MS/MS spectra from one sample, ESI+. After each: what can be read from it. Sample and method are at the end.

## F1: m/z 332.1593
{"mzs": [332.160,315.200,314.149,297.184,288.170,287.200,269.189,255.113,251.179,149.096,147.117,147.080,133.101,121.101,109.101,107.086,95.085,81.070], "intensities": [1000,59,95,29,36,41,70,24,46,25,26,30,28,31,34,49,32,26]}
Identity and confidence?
Ion C17H22N3O4+, likely [M+H]+ of C17H21N3O4; structure open. This scan alone may not settle the call. RT = 3.0 min.
Possible structures for C17H18N2O4 [M+NH4]+ (probability): DMCM, CCc1c(C(=O)OC)ncc2[nH]c3cc(OC)c(OC)cc3c12, p=0.15 | none of these, p=0.85
Fragment ions: m/z 332.160 C17H22N3O4+ (precursor) | m/z 314.149 C17H20N3O3+ loss of H2O | m/z 288.170 C16H22N3O2+ loss of CO2 | m/z 255.113 C15H15N2O2+ loss of C2H7NO2 | m/z 149.096 C10H13O+ | m/z 147.117 C11H15+ | m/z 147.080 C10H11O+ | m/z 133.101 C10H13+ | m/z 121.101 C9H13+ | m/z 109.101 C8H13+ | m/z 107.086 C8H11+ | m/z 95.085 C7H11+ | m/z 81.070 C6H9+

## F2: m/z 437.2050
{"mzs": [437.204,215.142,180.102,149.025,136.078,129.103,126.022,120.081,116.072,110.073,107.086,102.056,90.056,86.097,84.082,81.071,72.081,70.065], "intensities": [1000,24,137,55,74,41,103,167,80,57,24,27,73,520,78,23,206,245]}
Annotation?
Ion C23H30N2NaO5+, likely [M+Na]+ of C23H30N2O5; structure open. Another ion of the same compound would help confirm this. RT = 2.9 min.
Fragment ions: m/z 437.204 C23H30N2NaO5+ (precursor) | m/z 180.102 C10H14NO2+ | m/z 129.103 C6H13N2O+ | m/z 120.081 C8H10N+ | m/z 107.086 C8H11+ | m/z 102.056 C4H8NO2+ | m/z 90.056 C3H8NO2+ | m/z 86.097 C5H12N+ | m/z 84.082 C5H10N+ | m/z 81.071 C6H9+ | m/z 72.081 C4H10N+ | m/z 70.065 C4H8N+

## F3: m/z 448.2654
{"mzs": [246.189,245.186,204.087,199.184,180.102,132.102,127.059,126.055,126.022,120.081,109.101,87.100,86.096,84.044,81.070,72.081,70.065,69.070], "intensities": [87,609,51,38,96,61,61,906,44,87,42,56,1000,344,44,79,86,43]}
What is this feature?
Ion formula probably C25H38NO6+. This spectrum alone may not be enough to confirm it. RT = 2.9 min.
Fragment ions: m/z 204.087 C8H14NO5+ | m/z 180.102 C10H14NO2+ | m/z 132.102 C6H14NO2+ | m/z 126.055 C6H8NO2+ | m/z 120.081 C8H10N+ | m/z 109.101 C8H13+ | m/z 86.096 C5H12N+ | m/z 84.044 C4H6NO+ | m/z 81.070 C6H9+ | m/z 72.081 C4H10N+ | m/z 70.065 C4H8N+ | m/z 69.070 C5H9+

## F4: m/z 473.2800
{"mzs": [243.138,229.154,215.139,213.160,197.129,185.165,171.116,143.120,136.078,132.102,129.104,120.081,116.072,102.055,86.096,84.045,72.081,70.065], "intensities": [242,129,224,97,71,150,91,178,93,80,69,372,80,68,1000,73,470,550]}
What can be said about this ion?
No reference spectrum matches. Ranked ion formulas (unconfirmed): C30H37N2O3+ 0.15. Small ions: 120.081 C8H10N+, 102.055 C4H8NO2+, 86.096 C5H12N+, 84.045 C4H6NO+, 72.081 C4H10N+, 70.065 C4H8N+. RT = 2.7 min

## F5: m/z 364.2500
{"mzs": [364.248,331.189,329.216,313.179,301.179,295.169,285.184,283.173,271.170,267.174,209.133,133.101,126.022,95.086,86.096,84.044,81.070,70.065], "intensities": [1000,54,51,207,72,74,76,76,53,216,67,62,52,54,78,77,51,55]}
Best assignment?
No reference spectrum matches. Ranked ion formulas (unconfirmed): C21H34NO4+ 0.08. Small ions: 133.101 C10H13+, 95.086 C7H11+, 86.096 C5H12N+, 84.044 C4H6NO+, 81.070 C6H9+, 70.065 C4H8N+. RT = 2.9 min

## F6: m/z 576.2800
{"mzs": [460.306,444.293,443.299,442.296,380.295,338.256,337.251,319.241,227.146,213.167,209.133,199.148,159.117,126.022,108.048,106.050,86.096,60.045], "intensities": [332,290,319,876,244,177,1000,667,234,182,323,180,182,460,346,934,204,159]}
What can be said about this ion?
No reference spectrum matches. Ranked ion formulas (unconfirmed): C27H46NO10S+ 0.13. Small ions: 159.117 C12H15+, 106.050 C3H8NO3+, 86.096 C5H12N+, 60.045 C2H6NO+. RT = 3.4 min

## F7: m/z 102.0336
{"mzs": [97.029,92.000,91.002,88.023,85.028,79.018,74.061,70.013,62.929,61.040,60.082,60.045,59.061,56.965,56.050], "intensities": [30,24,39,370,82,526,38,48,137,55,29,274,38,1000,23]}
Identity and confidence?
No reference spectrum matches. Formula: undetermined. RT = 3.2 min

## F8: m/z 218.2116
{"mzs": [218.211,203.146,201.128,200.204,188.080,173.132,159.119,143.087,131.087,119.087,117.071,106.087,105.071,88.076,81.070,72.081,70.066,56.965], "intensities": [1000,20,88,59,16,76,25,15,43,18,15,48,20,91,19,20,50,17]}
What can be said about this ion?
Ion formula C12H28NO2+; adduct and structure open. RT = 3.0 min

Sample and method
Species: Mus musculus
Acquired on: Q Exactive
This injection: method: RPLC positive mode Q Exactive; material: feces; medium: high-fat diet; genotype: Ldlr knockout; treatment: air (control); health: healthy; time: age 13.5 weeks
Title: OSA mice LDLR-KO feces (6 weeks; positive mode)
